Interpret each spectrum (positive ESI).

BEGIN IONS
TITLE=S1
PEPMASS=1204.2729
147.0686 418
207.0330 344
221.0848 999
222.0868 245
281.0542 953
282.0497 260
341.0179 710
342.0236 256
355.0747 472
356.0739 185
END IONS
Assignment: Reads as siloxane background ion. Retention time: 11.5 min.

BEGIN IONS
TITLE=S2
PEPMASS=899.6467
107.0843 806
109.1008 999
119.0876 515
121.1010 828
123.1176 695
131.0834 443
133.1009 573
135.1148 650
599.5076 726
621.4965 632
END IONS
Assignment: Fragments with one fitting formula: 133.1009 C10H13+, 123.1176 C9H15+, 121.1010 C9H13+. No confident formula. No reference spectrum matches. Retention time: 9.5 min.

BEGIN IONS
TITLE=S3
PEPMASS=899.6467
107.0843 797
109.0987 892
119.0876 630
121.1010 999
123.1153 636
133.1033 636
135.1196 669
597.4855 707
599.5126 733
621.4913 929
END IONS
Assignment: Fragments with one fitting formula: 121.1010 C9H13+. No confident formula. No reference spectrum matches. Retention time: 9.4 min.

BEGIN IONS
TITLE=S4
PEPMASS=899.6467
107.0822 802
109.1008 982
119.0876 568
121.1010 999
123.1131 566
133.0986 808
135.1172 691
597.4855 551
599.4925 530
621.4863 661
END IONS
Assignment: Fragments with one fitting formula: 135.1172 C10H15+, 121.1010 C9H13+. No confident formula. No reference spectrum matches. Retention time: 9.2 min.

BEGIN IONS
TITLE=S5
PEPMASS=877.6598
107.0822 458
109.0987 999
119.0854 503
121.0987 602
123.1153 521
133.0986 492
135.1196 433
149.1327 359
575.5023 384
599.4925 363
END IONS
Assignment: Fragments with one fitting formula: 149.1327 C11H17+, 119.0854 C9H11+. No confident formula. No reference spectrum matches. Retention time: 9.8 min.

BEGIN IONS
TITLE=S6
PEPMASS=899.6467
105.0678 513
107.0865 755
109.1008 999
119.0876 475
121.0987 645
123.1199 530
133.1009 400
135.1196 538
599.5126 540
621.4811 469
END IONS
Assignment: Fragments with one fitting formula: 133.1009 C10H13+, 107.0865 C8H11+. No confident formula. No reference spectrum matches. Retention time: 9.1 min.

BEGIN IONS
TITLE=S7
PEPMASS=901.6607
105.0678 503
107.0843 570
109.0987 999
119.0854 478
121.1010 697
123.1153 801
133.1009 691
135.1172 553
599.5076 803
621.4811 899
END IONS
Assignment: Fragments with one fitting formula: 135.1172 C10H15+, 133.1009 C10H13+, 121.1010 C9H13+, 119.0854 C9H11+. No confident formula. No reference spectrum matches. Retention time: 9.6 min.

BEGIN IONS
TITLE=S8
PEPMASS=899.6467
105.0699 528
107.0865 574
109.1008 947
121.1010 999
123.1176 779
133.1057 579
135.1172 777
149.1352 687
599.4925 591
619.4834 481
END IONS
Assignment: Fragments with one fitting formula: 135.1172 C10H15+, 123.1176 C9H15+, 121.1010 C9H13+, 107.0865 C8H11+, 105.0699 C8H9+. No confident formula. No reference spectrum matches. Retention time: 9.2 min.

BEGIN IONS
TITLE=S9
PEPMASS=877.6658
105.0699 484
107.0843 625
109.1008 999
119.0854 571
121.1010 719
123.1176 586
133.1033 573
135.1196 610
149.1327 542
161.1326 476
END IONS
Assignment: Fragments with one fitting formula: 161.1326 C12H17+, 149.1327 C11H17+, 123.1176 C9H15+, 121.1010 C9H13+, 119.0854 C9H11+, 105.0699 C8H9+. No confident formula. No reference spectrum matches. Retention time: 9.5 min.

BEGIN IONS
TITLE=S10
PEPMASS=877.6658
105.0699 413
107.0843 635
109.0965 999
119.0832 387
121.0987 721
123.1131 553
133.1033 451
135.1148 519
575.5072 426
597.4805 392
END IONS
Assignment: Fragments with one fitting formula: 105.0699 C8H9+. No confident formula. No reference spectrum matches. Retention time: 9.7 min.

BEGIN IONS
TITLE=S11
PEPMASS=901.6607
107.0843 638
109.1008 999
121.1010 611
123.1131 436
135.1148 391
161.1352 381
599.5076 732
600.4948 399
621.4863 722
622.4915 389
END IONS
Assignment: Fragments with one fitting formula: 121.1010 C9H13+. No confident formula. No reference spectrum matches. Retention time: 9.7 min.

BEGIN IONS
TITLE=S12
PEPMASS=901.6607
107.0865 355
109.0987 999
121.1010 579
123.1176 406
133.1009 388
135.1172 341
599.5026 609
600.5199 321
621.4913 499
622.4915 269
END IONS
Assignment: Fragments with one fitting formula: 135.1172 C10H15+, 133.1009 C10H13+, 123.1176 C9H15+, 121.1010 C9H13+, 107.0865 C8H11+. No confident formula. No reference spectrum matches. Retention time: 9.8 min.

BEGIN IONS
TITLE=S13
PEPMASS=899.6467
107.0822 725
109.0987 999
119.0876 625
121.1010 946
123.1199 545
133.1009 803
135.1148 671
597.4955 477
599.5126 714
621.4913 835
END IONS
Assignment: Fragments with one fitting formula: 133.1009 C10H13+, 121.1010 C9H13+. No confident formula. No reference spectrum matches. Retention time: 9.3 min.

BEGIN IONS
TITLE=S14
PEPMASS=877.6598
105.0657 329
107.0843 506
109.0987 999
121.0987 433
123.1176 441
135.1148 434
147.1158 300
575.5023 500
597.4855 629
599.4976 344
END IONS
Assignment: Fragments with one fitting formula: 123.1176 C9H15+. No confident formula. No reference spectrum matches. Retention time: 10.0 min.

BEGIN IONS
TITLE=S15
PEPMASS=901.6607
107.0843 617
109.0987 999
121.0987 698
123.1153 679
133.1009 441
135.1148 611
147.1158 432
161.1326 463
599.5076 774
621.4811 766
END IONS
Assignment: Fragments with one fitting formula: 161.1326 C12H17+, 133.1009 C10H13+. No confident formula. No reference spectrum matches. Retention time: 9.8 min.

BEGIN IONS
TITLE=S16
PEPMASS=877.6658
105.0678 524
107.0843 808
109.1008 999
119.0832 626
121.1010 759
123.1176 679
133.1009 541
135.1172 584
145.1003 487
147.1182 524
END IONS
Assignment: Fragments with one fitting formula: 135.1172 C10H15+, 133.1009 C10H13+, 123.1176 C9H15+, 121.1010 C9H13+. No confident formula. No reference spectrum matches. Retention time: 9.5 min.

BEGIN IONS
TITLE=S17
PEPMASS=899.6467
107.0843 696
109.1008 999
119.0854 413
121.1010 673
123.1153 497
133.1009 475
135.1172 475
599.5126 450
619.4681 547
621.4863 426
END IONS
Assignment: Fragments with one fitting formula: 135.1172 C10H15+, 133.1009 C10H13+, 121.1010 C9H13+, 119.0854 C9H11+. No confident formula. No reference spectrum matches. Retention time: 9.1 min.

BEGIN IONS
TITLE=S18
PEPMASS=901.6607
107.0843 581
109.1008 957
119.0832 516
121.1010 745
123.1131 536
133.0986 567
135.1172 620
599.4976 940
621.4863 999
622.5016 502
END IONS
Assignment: Fragments with one fitting formula: 135.1172 C10H15+, 121.1010 C9H13+. No confident formula. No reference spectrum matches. Retention time: 9.7 min.

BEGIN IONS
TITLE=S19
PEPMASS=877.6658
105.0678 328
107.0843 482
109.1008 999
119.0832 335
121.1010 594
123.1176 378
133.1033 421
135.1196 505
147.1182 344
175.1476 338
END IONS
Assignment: Fragments with one fitting formula: 123.1176 C9H15+, 121.1010 C9H13+. No confident formula. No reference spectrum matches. Retention time: 9.6 min.

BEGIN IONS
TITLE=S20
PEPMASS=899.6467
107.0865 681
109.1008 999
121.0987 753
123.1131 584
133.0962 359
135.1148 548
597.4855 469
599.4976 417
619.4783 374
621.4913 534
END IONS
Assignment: Fragments with one fitting formula: 133.0962 C5H13N2O2+, 107.0865 C8H11+. No confident formula. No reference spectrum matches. Retention time: 9.3 min.

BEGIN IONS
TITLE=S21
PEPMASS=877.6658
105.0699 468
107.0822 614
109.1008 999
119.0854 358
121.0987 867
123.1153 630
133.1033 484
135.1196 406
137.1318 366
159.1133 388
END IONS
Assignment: Fragments with one fitting formula: 119.0854 C9H11+, 105.0699 C8H9+. No confident formula. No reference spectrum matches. Retention time: 9.6 min.

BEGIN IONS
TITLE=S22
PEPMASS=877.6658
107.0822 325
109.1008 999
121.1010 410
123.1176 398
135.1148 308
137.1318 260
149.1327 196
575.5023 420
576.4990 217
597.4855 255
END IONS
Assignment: Fragments with one fitting formula: 149.1327 C11H17+, 123.1176 C9H15+, 121.1010 C9H13+. No confident formula. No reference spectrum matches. Retention time: 10.4 min.

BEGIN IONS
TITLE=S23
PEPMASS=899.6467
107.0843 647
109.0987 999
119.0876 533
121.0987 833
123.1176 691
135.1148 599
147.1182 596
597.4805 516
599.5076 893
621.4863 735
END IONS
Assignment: Fragments with one fitting formula: 123.1176 C9H15+. No confident formula. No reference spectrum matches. Retention time: 9.4 min.

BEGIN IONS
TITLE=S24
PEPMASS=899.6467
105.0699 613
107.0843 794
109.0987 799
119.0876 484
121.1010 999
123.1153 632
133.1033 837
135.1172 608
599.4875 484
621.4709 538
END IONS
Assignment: Fragments with one fitting formula: 135.1172 C10H15+, 121.1010 C9H13+, 105.0699 C8H9+. No confident formula. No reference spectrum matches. Retention time: 9.0 min.

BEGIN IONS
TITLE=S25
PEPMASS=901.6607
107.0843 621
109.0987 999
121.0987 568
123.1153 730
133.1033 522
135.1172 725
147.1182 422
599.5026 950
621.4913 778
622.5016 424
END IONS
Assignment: Fragments with one fitting formula: 135.1172 C10H15+. No confident formula. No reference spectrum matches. Retention time: 9.6 min.

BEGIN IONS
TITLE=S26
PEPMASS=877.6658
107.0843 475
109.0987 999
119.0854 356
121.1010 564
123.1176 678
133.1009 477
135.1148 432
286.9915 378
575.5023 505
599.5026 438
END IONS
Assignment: Fragments with one fitting formula: 133.1009 C10H13+, 123.1176 C9H15+, 121.1010 C9H13+, 119.0854 C9H11+. No confident formula. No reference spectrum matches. Retention time: 9.8 min.

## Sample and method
Species: Tasmannia piperita
MS platform: Xevo G2 XS Tof
Preparation in this study: Plant extract analysed by UPLC-QTOF (Xevo G2 XS) in data-dependent acquisition mode.
Study design: Metabolomics profiling of an extract of the plant Tasmannia piperita, studied as a natural fungicide. Runs include data-dependent acquisitions of different extract preparations and acquisitions at different collision energy ramps.
Material: plant extract
Data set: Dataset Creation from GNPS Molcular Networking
